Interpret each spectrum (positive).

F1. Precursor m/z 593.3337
m/z: 271.144; RelativeIntensity: 1 | m/z: 285.161; RelativeIntensity: 1 | m/z: 343.167; RelativeIntensity: 83 | m/z: 344.174; RelativeIntensity: 100 | m/z: 345.177; RelativeIntensity: 22 | m/z: 346.180; RelativeIntensity: 3 | m/z: 466.234; RelativeIntensity: 3 | m/z: 467.241; RelativeIntensity: 3 | m/z: 468.250; RelativeIntensity: 21; annotation: C26H34N3O5+ | m/z: 469.256; RelativeIntensity: 18 | m/z: 470.262; RelativeIntensity: 6 | m/z: 554.245; RelativeIntensity: 1 | m/z: 591.317; RelativeIntensity: 9 | m/z: 593.334; RelativeIntensity: 38; annotation: C33H45N4O6+ (precursor)
Best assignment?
C33H45N4O6+; most likely C33H44N4O6 as [M+H]+. No structure assigned. Likely class: Tetrapyrroles and derivatives. Estimated probability 0.88. Elutes at 4.4 min.
Possible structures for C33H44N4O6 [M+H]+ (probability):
  CCC1=C(C)C(=O)NC1CC1=NC(=Cc2[nH]c(CC3NC(=O)C(CC)C3C)c(C)c2CCC(=O)O)C(CCC(=O)O)=C1C (in silico) 12%
  CCC=C(C)C(Cc1[nH]c(C=C2N=C(CC3NC(=O)C(C)=C3CC)C(C)=C2CCC(=O)O)c(CCC(=O)O)c1C)NC=O 4%
  other 84%

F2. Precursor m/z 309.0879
m/z: 180.079; RelativeIntensity: 3 | m/z: 205.077; RelativeIntensity: 5; annotation: C14H9N2+ | m/z: 206.085; RelativeIntensity: 18 | m/z: 207.091; RelativeIntensity: 9 | m/z: 209.081; RelativeIntensity: 2 | m/z: 232.060; RelativeIntensity: 3 | m/z: 233.074; RelativeIntensity: 2 | m/z: 234.079; RelativeIntensity: 4 | m/z: 235.087; RelativeIntensity: 9; annotation: C15H11N2O+ loss of C2H2O3 | m/z: 263.083; RelativeIntensity: 100; annotation: C16H11N2O2+ loss of CH2O2 | m/z: 264.085; RelativeIntensity: 16 | m/z: 281.092; RelativeIntensity: 13; annotation: C16H13N2O3+ loss of CO | m/z: 291.080; RelativeIntensity: 2 | m/z: 309.090; RelativeIntensity: 7; annotation: C17H13N2O4+ (precursor)
Identity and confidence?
Likely Flazin, O=C(O)c1cc2c([nH]c3ccccc32)c(-c2ccc(CO)o2)n1 (C17H12N2O4, [M+H]+). Estimated probability 0.81. Elutes at 4.4 min.
Possible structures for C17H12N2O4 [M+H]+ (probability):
  Flazin, O=C(O)c1cc2c([nH]c3ccccc32)c(-c2ccc(CO)o2)n1 81%
  other 19%

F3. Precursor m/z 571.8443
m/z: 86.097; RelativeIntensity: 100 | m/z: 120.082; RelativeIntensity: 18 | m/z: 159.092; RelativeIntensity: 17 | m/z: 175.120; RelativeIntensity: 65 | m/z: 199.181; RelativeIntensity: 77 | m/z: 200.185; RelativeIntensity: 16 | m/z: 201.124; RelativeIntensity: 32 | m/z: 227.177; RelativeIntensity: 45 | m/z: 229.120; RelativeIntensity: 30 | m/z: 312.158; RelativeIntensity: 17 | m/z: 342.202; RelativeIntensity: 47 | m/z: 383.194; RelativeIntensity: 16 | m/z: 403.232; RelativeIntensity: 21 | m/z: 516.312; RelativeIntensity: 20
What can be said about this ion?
Low-mass fragments fit 120.082 C8H10N+, 86.097 C5H12N+. Often a marker: 120.082 (phenylalanine immonium), 86.097 (leucine or isoleucine immonium); isomers are possible. Elutes at 4.4 min.

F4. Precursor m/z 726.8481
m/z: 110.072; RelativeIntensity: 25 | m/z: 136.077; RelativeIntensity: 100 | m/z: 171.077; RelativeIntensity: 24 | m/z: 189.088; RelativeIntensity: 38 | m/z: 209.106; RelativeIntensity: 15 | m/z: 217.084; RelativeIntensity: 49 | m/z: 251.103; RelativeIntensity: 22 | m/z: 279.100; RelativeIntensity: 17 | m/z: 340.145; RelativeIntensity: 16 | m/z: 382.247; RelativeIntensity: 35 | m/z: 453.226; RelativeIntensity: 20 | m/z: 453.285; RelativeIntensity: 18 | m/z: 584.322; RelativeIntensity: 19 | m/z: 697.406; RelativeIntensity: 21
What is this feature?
No annotation. Elutes at 4.5 min.

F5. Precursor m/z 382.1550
m/z: 134.045; RelativeIntensity: 2 | m/z: 165.023; RelativeIntensity: 2 | m/z: 182.051; RelativeIntensity: 100 | m/z: 183.053; RelativeIntensity: 7 | m/z: 184.047; RelativeIntensity: 4 | m/z: 194.051; RelativeIntensity: 30; annotation: C7H8N5S+ | m/z: 195.053; RelativeIntensity: 2 | m/z: 224.064; RelativeIntensity: 1 | m/z: 250.114; RelativeIntensity: 71; annotation: C11H16N5S+ | m/z: 251.116; RelativeIntensity: 8 | m/z: 252.116; RelativeIntensity: 2 | m/z: 349.167; RelativeIntensity: 1 | m/z: 367.180; RelativeIntensity: 3 | m/z: 382.155; RelativeIntensity: 8; annotation: C16H24N5O4S+ (precursor)
Identity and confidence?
C16H24N5O4S+; most likely C16H23N5O4S as [M+H]+. No structure assigned. Estimated probability 0.72. Elutes at 4.8 min.
Possible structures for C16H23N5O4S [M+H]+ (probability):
  CSc1nc(NCC=C(C)C)c2ncn(C3OC(CO)C(O)C3O)c2n1 24%
  C=C(C)CCNc1nc(SC)nc2c1ncn2C1OC(CO)C(O)C1O 14%
  CSc1nc(NC=CC(C)C)c2ncn(C3OC(CO)C(O)C3O)c2n1 3%
  other 59%

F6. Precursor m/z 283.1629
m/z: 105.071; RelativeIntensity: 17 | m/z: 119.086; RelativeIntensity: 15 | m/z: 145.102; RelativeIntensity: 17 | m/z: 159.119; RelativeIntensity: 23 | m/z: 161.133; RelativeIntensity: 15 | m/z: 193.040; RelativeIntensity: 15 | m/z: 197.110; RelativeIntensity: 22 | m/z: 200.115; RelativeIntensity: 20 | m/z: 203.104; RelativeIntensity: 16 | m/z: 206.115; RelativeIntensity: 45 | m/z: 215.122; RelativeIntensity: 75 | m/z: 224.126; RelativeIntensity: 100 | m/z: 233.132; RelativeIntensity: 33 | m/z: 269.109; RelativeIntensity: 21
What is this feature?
No annotation. Elutes at 5.0 min.

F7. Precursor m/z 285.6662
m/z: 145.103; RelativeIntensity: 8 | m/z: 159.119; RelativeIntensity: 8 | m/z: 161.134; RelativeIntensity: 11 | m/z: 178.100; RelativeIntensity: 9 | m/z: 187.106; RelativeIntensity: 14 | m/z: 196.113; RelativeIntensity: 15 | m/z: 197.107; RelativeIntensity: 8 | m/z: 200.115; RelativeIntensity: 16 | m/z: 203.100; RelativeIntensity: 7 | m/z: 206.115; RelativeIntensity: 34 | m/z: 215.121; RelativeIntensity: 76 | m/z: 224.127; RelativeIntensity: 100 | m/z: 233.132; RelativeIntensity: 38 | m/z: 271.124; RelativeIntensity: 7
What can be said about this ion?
No confident match or formula. Elutes at 5.1 min.

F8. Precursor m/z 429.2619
m/z: 95.088; RelativeIntensity: 4 | m/z: 107.084; RelativeIntensity: 5 | m/z: 129.072; RelativeIntensity: 4; annotation: C10H9+ | m/z: 145.103; RelativeIntensity: 8; annotation: C11H13+ | m/z: 147.116; RelativeIntensity: 4 | m/z: 159.119; RelativeIntensity: 10; annotation: C12H15+ | m/z: 161.135; RelativeIntensity: 4; annotation: C12H17+ | m/z: 169.105; RelativeIntensity: 5 | m/z: 199.149; RelativeIntensity: 4 | m/z: 255.207; RelativeIntensity: 4 | m/z: 337.257; RelativeIntensity: 4; annotation: C24H33O+ loss of H5NaO4 | m/z: 413.301; RelativeIntensity: 8 | m/z: 427.244; RelativeIntensity: 14 | m/z: 429.261; RelativeIntensity: 100; annotation: C24H38NaO5+ (precursor)
Annotation?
Composition C24H38NaO5+; not identified further. This scan alone may not settle the call. Estimated probability 0.97. Elutes at 5.2 min.

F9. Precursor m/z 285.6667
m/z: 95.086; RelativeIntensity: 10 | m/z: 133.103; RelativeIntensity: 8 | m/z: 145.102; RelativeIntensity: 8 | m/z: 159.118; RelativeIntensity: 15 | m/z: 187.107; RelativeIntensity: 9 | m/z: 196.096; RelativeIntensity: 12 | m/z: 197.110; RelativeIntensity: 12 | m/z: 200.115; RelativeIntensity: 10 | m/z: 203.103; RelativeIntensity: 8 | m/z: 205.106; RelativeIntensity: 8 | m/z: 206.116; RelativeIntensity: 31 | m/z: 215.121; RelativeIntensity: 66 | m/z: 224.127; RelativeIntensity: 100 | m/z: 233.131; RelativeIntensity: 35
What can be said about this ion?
Unassigned. Elutes at 5.2 min.

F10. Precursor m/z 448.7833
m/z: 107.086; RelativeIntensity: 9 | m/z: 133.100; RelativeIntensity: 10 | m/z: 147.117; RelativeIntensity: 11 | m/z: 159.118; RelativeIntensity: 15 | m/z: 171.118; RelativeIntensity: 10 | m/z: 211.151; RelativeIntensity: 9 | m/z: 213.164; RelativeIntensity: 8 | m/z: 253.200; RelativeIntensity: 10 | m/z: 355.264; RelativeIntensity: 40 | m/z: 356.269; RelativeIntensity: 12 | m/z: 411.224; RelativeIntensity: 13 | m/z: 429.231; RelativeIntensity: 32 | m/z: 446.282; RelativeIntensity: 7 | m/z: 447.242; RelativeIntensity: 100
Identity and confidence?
Low-mass fragments fit 171.118 C13H15+, 159.118 C12H15+, 107.086 C8H11+. Elutes at 5.3 min.

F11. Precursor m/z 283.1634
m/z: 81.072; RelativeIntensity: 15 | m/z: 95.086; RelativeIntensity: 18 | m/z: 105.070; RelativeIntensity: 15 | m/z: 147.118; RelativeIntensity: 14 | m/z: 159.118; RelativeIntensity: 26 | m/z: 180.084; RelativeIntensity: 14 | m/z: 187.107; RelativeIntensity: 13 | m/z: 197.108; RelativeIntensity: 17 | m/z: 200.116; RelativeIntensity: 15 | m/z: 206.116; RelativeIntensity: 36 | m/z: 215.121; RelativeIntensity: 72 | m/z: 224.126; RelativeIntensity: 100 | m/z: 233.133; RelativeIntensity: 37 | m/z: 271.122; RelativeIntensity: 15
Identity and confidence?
Low-mass fragments fit 105.070 C8H9+, 95.086 C7H11+, 81.072 C6H9+. Elutes at 5.3 min.

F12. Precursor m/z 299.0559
m/z: 119.051; RelativeIntensity: 8; annotation: C8H7O+ | m/z: 123.009; RelativeIntensity: 9 | m/z: 147.045; RelativeIntensity: 5; annotation: C9H7O2+ | m/z: 241.052; RelativeIntensity: 11; annotation: C14H9O4+ loss of C2H2O2 | m/z: 243.062; RelativeIntensity: 6 | m/z: 269.044; RelativeIntensity: 27; annotation: C15H9O5+ loss of CH2O | m/z: 270.048; RelativeIntensity: 7 | m/z: 271.057; RelativeIntensity: 5 | m/z: 299.056; RelativeIntensity: 100; annotation: C16H11O6+ (precursor)
Annotation?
[M+H]+ of C16H10O6; best candidate, uncertain: Irilone, O=c1c(-c2ccc(O)cc2)coc2cc3c(c(O)c12)OCO3. Estimated probability 0.67. Elutes at 5.3 min.
Possible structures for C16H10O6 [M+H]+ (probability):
  Irilone, O=c1c(-c2ccc(O)cc2)coc2cc3c(c(O)c12)OCO3 67%
  8,9-dihydroxy-7-phenyl-[1,3]dioxolo[4,5-g]chromen-6-one, O=c1oc2cc3c(c(O)c2c(O)c1-c1ccccc1)OCO3 3%
  other 30%

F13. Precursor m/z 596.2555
m/z: 126.023; RelativeIntensity: 13; annotation: C2H8NO3S+ | m/z: 159.118; RelativeIntensity: 7; annotation: C12H15+ | m/z: 208.065; RelativeIntensity: 16; annotation: C7H14NO4S+ | m/z: 209.134; RelativeIntensity: 5; annotation: C16H17+ | m/z: 213.164; RelativeIntensity: 6; annotation: C16H21+ | m/z: 227.145; RelativeIntensity: 13; annotation: C16H19O+ | m/z: 319.245; RelativeIntensity: 20 | m/z: 337.254; RelativeIntensity: 50; annotation: C24H33O+ | m/z: 338.255; RelativeIntensity: 9 | m/z: 462.269; RelativeIntensity: 100 | m/z: 463.271; RelativeIntensity: 30 | m/z: 464.265; RelativeIntensity: 7; annotation: C25H38NO7+ | m/z: 478.264; RelativeIntensity: 5; annotation: C22H40NO10+ | m/z: 480.274; RelativeIntensity: 7
Which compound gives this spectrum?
Tentatively 3-Sulfocholyltaurine, CC(CCC(=O)NCCS(=O)(=O)O)C1CCC2C3C(O)CC4CC(OS(=O)(=O)O)CCC4(C)C3CC(O)C12C or a related isomer (C26H45NO10S2, [M+H]+). Estimated probability 0.52. Elutes at 5.3 min.
Possible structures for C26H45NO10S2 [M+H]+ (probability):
  3-Sulfocholyltaurine, CC(CCC(=O)NCCS(=O)(=O)O)C1CCC2C3C(O)CC4CC(OS(=O)(=O)O)CCC4(C)C3CC(O)C12C 40%
  CC(CCC(=O)NCCS(=O)(=O)O)C1CCC2C3C(OS(=O)(=O)O)CC4CC(O)CCC4(C)C3CC(O)C12C 13%
  CC(CCC(=O)NCCS(=O)(=O)O)C1CCC2C3C(OS(=O)(=O)O)C(O)C4CC(O)CCC4(C)C3CCC12C 6%
  other 41%

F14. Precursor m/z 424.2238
m/z: 105.070; RelativeIntensity: 8; annotation: C8H9+ | m/z: 120.081; RelativeIntensity: 62; annotation: C8H10N+ | m/z: 121.083; RelativeIntensity: 7 | m/z: 130.066; RelativeIntensity: 13; annotation: C9H8N+ | m/z: 148.077; RelativeIntensity: 33; annotation: C9H10NO+ | m/z: 186.129; RelativeIntensity: 29; annotation: C13H16N+ | m/z: 222.128; RelativeIntensity: 14; annotation: C16H16N+ | m/z: 231.150; RelativeIntensity: 100; annotation: C14H19N2O+ | m/z: 232.153; RelativeIntensity: 15 | m/z: 268.137; RelativeIntensity: 9; annotation: C17H18NO2+ | m/z: 277.155; RelativeIntensity: 29; annotation: C15H21N2O3+ | m/z: 278.160; RelativeIntensity: 7 | m/z: 333.198; RelativeIntensity: 23; annotation: C22H25N2O+ loss of C2H5NO3 | m/z: 379.202; RelativeIntensity: 17; annotation: C23H27N2O3+ loss of CH3NO
Annotation?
C24H30N3O4+; most likely C24H29N3O4 as [M+H]+. No structure assigned. Likely class: Carboxylic acids and derivatives. Estimated probability 0.77. Elutes at 5.7 min.

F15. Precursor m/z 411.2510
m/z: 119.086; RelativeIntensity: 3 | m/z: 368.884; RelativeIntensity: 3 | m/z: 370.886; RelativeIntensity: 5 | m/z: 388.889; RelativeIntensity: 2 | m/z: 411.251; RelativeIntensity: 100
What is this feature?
Composition C24H36NaO4+; not identified further. This scan alone may not settle the call. Elutes at 6.0 min.

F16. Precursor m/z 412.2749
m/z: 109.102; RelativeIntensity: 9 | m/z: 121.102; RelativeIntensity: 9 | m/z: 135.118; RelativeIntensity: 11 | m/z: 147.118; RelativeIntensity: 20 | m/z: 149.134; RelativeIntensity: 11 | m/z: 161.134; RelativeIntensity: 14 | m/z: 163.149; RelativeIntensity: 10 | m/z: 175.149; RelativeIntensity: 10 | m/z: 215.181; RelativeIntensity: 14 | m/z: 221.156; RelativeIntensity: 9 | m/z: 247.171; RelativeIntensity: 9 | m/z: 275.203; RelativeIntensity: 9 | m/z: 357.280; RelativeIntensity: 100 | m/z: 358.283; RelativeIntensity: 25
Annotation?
Low-mass fragments fit 161.134 C12H17+, 149.134 C11H17+, 147.118 C11H15+, 135.118 C10H15+, 121.102 C9H13+, 109.102 C8H13+. Elutes at 6.3 min.

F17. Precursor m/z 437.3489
m/z: 95.087; RelativeIntensity: 7; annotation: C7H11+ | m/z: 109.102; RelativeIntensity: 8; annotation: C8H13+ | m/z: 112.088; RelativeIntensity: 7; annotation: C5H10N3+ | m/z: 115.087; RelativeIntensity: 8; annotation: C5H11N2O+ | m/z: 116.071; RelativeIntensity: 11; annotation: C5H10NO2+ | m/z: 149.133; RelativeIntensity: 9; annotation: C11H17+ | m/z: 158.093; RelativeIntensity: 31; annotation: C6H12N3O2+ | m/z: 175.120; RelativeIntensity: 25; annotation: C6H15N4O2+ | m/z: 189.165; RelativeIntensity: 12; annotation: C14H21+ | m/z: 201.166; RelativeIntensity: 10; annotation: C15H21+ | m/z: 203.179; RelativeIntensity: 12; annotation: C15H23+ | m/z: 378.304; RelativeIntensity: 18; annotation: C23H40NO3+ loss of CH5N3 | m/z: 420.325; RelativeIntensity: 12; annotation: C24H42N3O3+ loss of NH3 | m/z: 437.349; RelativeIntensity: 100; annotation: C24H45N4O3+ (precursor)
Which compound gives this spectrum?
Probably FA 18:2 amide of arginine, C24H44N4O3, as [M+H]+. Estimated probability 0.76. Elutes at 6.3 min.

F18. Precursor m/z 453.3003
m/z: 95.086; RelativeIntensity: 66; annotation: C7H11+ | m/z: 107.086; RelativeIntensity: 58; annotation: C8H11+ | m/z: 109.101; RelativeIntensity: 77; annotation: C8H13+ | m/z: 111.081; RelativeIntensity: 63; annotation: C7H11O+ | m/z: 121.102; RelativeIntensity: 63; annotation: C9H13+ | m/z: 123.081; RelativeIntensity: 91; annotation: C8H11O+ | m/z: 133.103; RelativeIntensity: 54; annotation: C10H13+ | m/z: 135.118; RelativeIntensity: 100; annotation: C10H15+ | m/z: 147.117; RelativeIntensity: 69; annotation: C11H15+ | m/z: 149.133; RelativeIntensity: 62; annotation: C11H17+ | m/z: 159.117; RelativeIntensity: 65; annotation: C12H15+ | m/z: 161.134; RelativeIntensity: 79; annotation: C12H17+ | m/z: 173.134; RelativeIntensity: 66; annotation: C13H17+ | m/z: 175.149; RelativeIntensity: 53; annotation: C13H19+
What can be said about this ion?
Tentative composition C29H41O4+. Estimated probability 0.69. Elutes at 6.6 min.

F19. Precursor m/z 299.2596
m/z: 81.071; RelativeIntensity: 60; annotation: C6H9+ | m/z: 83.086; RelativeIntensity: 50; annotation: C6H11+ | m/z: 93.071; RelativeIntensity: 43; annotation: C7H9+ | m/z: 95.086; RelativeIntensity: 100; annotation: C7H11+ | m/z: 97.102; RelativeIntensity: 39; annotation: C7H13+ | m/z: 105.070; RelativeIntensity: 31; annotation: C8H9+ | m/z: 107.086; RelativeIntensity: 45; annotation: C8H11+ | m/z: 109.102; RelativeIntensity: 63; annotation: C8H13+ | m/z: 119.086; RelativeIntensity: 30; annotation: C9H11+ | m/z: 121.102; RelativeIntensity: 69; annotation: C9H13+ | m/z: 123.118; RelativeIntensity: 28; annotation: C9H15+ | m/z: 133.102; RelativeIntensity: 58; annotation: C10H13+ | m/z: 135.118; RelativeIntensity: 32; annotation: C10H15+ | m/z: 147.118; RelativeIntensity: 45; annotation: C11H15+
What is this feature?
Tentatively the lipid FA 18:1;O (C18H34O3, [M+H]+). Estimated probability 0.51. Elutes at 6.9 min.

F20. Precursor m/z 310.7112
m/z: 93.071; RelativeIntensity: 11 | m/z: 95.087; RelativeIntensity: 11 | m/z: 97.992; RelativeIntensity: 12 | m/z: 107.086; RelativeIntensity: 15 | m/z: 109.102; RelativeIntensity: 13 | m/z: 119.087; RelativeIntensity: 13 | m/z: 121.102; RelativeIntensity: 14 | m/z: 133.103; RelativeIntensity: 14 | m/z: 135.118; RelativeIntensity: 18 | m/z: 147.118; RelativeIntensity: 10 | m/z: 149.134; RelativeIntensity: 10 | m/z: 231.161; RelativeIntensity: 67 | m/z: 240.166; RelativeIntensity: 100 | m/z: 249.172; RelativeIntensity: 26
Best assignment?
Low-mass fragments fit 109.102 C8H13+, 107.086 C8H11+, 95.087 C7H11+, 93.071 C7H9+. Elutes at 7.5 min.

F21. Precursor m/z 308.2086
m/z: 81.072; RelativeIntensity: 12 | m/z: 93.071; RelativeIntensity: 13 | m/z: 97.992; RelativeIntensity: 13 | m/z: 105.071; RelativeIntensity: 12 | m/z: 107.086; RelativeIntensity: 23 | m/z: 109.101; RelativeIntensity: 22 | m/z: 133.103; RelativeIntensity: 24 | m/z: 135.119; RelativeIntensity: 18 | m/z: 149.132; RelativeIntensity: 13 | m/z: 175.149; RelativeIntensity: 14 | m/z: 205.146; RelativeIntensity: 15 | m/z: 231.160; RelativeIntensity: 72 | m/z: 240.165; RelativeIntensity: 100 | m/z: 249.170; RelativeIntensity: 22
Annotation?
Low-mass fragments fit 135.119 C10H15+, 133.103 C10H13+, 107.086 C8H11+, 105.071 C8H9+, 93.071 C7H9+, 81.072 C6H9+. Elutes at 7.5 min.

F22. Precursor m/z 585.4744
m/z: 95.086; RelativeIntensity: 8; annotation: C7H11+ | m/z: 109.102; RelativeIntensity: 15; annotation: C8H13+ | m/z: 121.102; RelativeIntensity: 8; annotation: C9H13+ | m/z: 123.117; RelativeIntensity: 10; annotation: C9H15+ | m/z: 135.117; RelativeIntensity: 13; annotation: C10H15+ | m/z: 235.210; RelativeIntensity: 9 | m/z: 253.218; RelativeIntensity: 9; annotation: C16H29O2+ | m/z: 261.224; RelativeIntensity: 31; annotation: C18H29O+ | m/z: 279.235; RelativeIntensity: 100; annotation: C18H31O2+ | m/z: 280.239; RelativeIntensity: 22 | m/z: 297.245; RelativeIntensity: 28; annotation: C18H33O3+ | m/z: 561.349; RelativeIntensity: 12 | m/z: 567.466; RelativeIntensity: 11; annotation: C34H63O6+ loss of H2O | m/z: 579.364; RelativeIntensity: 9
Identity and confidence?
Tentative composition C34H65O7+. Elutes at 7.6 min.

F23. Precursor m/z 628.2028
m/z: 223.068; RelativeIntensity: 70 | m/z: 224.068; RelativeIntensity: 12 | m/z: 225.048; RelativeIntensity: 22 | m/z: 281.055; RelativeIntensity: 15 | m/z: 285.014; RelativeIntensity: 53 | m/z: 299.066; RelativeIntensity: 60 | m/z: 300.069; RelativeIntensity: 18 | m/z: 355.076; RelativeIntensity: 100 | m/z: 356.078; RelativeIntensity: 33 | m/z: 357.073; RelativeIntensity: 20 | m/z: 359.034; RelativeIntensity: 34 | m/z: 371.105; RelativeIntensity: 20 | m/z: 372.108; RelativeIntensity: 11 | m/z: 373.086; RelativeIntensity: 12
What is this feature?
Reads as siloxane background ion. This scan alone may not settle the call. Estimated probability 0.92. Elutes at 9.3 min.

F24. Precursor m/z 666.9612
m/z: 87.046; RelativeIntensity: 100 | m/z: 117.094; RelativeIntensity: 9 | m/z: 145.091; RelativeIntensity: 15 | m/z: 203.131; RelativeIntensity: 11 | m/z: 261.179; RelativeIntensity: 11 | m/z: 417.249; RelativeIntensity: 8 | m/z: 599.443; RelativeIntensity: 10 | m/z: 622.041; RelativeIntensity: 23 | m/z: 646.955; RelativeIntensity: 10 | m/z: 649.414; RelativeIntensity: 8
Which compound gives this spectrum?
Losses from the precursor: HF to 646.955. Low-mass fragments fit 87.046 C4H7O2+. Elutes at 9.4 min.

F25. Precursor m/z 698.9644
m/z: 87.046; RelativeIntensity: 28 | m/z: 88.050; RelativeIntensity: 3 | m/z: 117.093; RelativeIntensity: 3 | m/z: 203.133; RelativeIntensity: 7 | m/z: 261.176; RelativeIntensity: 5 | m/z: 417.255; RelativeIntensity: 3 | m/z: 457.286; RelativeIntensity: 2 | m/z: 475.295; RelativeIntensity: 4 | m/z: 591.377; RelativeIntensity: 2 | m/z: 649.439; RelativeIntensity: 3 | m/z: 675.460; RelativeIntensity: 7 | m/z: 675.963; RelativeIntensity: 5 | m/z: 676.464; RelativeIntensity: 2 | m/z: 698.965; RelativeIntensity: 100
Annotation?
Low-mass fragments fit 117.093 C6H13O2+, 87.046 C4H7O2+. Elutes at 9.6 min.

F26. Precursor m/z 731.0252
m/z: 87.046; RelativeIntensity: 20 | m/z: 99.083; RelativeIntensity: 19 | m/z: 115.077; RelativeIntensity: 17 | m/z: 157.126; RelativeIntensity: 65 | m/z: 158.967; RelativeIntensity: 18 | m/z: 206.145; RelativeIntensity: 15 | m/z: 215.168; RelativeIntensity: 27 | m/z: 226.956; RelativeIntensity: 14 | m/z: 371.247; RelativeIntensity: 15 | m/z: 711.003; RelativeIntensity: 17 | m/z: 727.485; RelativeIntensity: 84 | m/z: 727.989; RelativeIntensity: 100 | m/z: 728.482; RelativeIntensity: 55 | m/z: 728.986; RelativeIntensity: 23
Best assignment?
Low-mass fragments fit 99.083 C6H11O+, 87.046 C4H7O2+. Elutes at 10.4 min.

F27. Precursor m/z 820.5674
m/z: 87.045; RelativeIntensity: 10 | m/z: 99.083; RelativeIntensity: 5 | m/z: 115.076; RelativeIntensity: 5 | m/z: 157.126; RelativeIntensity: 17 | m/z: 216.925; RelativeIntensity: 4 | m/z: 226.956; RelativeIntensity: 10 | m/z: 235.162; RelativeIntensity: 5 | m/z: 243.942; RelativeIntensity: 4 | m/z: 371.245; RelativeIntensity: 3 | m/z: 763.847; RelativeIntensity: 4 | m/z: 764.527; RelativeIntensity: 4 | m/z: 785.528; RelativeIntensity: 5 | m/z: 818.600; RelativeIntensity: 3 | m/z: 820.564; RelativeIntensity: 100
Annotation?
Losses from the precursor: H2O + NH3 to 785.528. Low-mass fragments fit 87.045 C4H7O2+. Elutes at 11.0 min.

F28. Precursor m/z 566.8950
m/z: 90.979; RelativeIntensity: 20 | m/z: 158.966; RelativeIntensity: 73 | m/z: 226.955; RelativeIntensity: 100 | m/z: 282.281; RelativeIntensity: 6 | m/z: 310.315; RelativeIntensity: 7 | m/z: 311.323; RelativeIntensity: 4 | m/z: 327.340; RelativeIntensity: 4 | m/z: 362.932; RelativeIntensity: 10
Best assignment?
Reads as inorganic or metal-containing ion. Estimated probability 0.80. Elutes at 11.3 min.

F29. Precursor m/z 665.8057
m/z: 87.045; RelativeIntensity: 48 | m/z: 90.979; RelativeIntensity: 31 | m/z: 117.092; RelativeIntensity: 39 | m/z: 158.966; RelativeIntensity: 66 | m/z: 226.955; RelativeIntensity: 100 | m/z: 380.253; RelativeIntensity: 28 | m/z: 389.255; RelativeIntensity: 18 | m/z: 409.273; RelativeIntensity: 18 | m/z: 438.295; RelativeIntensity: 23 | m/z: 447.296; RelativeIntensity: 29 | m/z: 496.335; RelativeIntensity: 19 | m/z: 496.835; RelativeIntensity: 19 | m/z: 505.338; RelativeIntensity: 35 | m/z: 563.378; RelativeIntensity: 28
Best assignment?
Reads as inorganic or metal-containing ion. This scan alone may not settle the call. Estimated probability 0.78. Elutes at 11.6 min.

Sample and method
Sample origin: Mus musculus
Mass spectrometer: maXis
Preparation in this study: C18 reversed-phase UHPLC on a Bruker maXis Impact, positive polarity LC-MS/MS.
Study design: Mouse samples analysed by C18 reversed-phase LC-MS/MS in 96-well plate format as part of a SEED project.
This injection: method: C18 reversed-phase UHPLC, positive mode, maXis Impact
Project: SEED - select analysis files
